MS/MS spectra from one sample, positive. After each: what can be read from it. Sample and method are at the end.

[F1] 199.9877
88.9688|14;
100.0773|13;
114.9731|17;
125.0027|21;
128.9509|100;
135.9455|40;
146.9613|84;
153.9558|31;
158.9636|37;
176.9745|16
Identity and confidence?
Likely inorganic or metal-containing ion. RT 215 s.

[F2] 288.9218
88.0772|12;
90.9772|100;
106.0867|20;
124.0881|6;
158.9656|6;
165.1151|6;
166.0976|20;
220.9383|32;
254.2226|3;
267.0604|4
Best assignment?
Likely inorganic or metal-containing ion. RT 242 s.

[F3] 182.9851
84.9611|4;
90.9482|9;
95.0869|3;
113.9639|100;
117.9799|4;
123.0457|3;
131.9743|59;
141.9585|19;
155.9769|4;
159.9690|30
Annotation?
Likely inorganic or metal-containing ion. RT 264 s.

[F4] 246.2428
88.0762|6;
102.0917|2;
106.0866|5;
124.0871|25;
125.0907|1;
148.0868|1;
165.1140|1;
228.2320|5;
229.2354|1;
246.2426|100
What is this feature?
The ion is C14H32NO2+. RT 223 s.

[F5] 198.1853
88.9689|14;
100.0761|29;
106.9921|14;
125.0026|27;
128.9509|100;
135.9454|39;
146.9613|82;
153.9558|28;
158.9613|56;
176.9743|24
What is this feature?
Ion formula probably C12H24NO+. A better scan would help confirm this. Much of the strong signal is not assigned to this ion. RT 225 s.

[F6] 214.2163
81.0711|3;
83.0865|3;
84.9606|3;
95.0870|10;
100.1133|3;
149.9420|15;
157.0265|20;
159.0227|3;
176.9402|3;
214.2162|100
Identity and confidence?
Ion formula probably C13H28NO+. This spectrum alone may not be enough to confirm it. RT 264 s.

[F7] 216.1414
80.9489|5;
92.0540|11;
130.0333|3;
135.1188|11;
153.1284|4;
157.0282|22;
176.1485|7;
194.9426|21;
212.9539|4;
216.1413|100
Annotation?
Fragments with one fitting formula: 153.1284 C10H17O+. Formula: undetermined. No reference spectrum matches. RT 221 s.

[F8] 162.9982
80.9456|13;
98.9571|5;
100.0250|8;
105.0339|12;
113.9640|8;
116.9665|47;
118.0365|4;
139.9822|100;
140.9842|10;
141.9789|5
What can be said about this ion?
Likely inorganic or metal-containing ion. RT 227 s.

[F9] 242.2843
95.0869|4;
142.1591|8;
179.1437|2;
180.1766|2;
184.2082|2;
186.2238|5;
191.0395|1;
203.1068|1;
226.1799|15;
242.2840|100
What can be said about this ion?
The ion is C16H36N+. RT 237 s.

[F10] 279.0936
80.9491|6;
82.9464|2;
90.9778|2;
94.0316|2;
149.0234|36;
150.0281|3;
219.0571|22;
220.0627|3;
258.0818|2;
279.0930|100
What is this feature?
Ion formula probably C18H16OP+. A better scan would help confirm this. RT 249 s.

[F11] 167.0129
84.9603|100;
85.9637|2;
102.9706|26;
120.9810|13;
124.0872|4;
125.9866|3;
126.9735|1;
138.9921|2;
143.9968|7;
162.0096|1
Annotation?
Likely inorganic or metal-containing ion. RT 248 s.

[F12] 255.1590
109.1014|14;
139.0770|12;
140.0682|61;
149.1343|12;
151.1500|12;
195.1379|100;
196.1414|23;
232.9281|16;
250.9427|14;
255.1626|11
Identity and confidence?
Ion C14H23O4+, likely [M+H]+ of C14H22O4; structure open. Much of the strong signal is not assigned to this ion. RT 253 s.

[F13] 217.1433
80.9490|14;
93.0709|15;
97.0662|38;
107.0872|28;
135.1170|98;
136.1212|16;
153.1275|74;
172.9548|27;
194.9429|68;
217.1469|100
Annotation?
Likely Undecanedioic acid, O=C(O)CCCCCCCCCC(=O)O (C11H20O4, [M+H]+). RT 217 s.

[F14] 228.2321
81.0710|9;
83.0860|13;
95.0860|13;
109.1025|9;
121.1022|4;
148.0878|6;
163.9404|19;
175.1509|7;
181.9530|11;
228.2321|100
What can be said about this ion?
Ion formula probably C14H30NO+. This spectrum alone may not be enough to confirm it. RT 259 s.

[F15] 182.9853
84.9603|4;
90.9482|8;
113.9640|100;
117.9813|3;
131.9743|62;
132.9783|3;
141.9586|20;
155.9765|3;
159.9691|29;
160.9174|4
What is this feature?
Likely inorganic or metal-containing ion. RT 226 s.

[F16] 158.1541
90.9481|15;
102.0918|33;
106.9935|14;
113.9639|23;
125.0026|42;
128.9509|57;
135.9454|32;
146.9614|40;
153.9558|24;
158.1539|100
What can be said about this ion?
Ion formula probably C9H20NO+. Much of the strong signal is not assigned to this ion. RT 246 s.

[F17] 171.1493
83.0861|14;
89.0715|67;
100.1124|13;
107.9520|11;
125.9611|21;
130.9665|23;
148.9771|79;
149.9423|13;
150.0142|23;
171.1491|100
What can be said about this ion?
The ion is C9H19N2O+. A better scan would help confirm this. RT 218 s.

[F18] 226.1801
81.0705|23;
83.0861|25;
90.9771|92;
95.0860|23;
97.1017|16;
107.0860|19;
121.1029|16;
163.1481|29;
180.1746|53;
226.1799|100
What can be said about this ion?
Ion formula probably C13H24NO2+. RT 224 s.
Peak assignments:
- m/z 81.0705 C6H9+
- m/z 83.0861 C6H11+
- m/z 95.0860 C7H11+
- m/z 97.1017 C7H13+
- m/z 107.0860 C8H11+
- m/z 163.1481 C12H19+ loss of CH5NO2
- m/z 180.1746 C12H22N+ loss of CH2O2
- m/z 226.1799 C13H24NO2+ precursor

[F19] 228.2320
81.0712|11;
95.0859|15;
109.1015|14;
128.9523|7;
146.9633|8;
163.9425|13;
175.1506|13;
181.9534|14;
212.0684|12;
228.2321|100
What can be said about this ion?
The ion is C14H30NO+. A better scan would help confirm this. RT 238 s.

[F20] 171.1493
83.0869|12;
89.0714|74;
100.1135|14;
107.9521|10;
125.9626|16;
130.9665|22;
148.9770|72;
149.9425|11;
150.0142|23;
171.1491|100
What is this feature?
The ion is C9H19N2O+. A better scan would help confirm this. RT 245 s.

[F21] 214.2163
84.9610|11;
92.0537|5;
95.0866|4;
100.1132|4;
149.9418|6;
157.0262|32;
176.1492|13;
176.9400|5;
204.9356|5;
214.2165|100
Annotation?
Ion formula probably C13H28NO+. This spectrum alone may not be enough to confirm it. RT 214 s.

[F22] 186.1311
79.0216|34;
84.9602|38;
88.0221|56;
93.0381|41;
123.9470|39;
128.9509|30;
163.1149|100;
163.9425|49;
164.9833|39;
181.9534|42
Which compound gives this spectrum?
Ion formula probably C10H20NS+. Much of the strong signal is not assigned to this ion. RT 215 s.

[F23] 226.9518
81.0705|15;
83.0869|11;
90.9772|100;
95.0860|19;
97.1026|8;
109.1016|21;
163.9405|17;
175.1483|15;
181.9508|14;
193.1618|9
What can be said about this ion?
Probably not a sample metabolite as such: salt cluster ion, C3HO4F3Na3+. A better scan would help confirm this. RT 238 s.

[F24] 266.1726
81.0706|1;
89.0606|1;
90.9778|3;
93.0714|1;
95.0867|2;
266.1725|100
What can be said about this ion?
The ion is C13H25NNaO3+. Another ion of the same compound would help confirm this. RT 225 s.
Peak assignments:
- m/z 81.0706 C6H9+
- m/z 95.0867 C7H11+
- m/z 266.1725 C13H25NNaO3+ precursor

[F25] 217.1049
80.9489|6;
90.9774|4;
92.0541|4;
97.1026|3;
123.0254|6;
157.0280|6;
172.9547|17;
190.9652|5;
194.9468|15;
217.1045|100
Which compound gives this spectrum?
Likely inorganic or metal-containing ion. RT 242 s.

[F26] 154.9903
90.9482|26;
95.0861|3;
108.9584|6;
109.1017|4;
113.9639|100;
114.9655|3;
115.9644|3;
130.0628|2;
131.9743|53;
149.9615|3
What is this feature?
Likely inorganic or metal-containing ion. RT 221 s.

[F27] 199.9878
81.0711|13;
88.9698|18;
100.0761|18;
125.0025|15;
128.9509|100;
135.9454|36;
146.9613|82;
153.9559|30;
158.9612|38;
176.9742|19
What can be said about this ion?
Likely inorganic or metal-containing ion. RT 260 s.

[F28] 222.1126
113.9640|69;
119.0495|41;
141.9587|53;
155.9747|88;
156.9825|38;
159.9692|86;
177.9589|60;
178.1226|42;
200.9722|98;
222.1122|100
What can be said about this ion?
Ion formula probably C12H16NO3+. This spectrum alone may not be enough to confirm it. Much of the strong signal is not assigned to this ion. RT 237 s.

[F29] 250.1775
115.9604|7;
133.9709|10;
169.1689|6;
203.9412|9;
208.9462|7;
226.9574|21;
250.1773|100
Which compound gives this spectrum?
The ion is C13H25NNaO2+. Another ion of the same compound would help confirm this. RT 255 s.

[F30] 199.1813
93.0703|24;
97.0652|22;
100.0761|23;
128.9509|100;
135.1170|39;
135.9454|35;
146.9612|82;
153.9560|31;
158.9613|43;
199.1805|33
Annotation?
Ion formula probably C11H23N2O+. This spectrum alone may not be enough to confirm it. Much of the strong signal is not assigned to this ion. RT 217 s.

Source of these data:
Organism or sample type: Homo sapiens
Mass spectrometer: Q Exactive
Preparation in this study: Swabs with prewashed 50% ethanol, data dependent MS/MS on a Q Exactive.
Sample metadata: material: skin or object surface swab; extract: 50% ethanol swab
Title: MS Group 4 Person 4.1 through 4.4
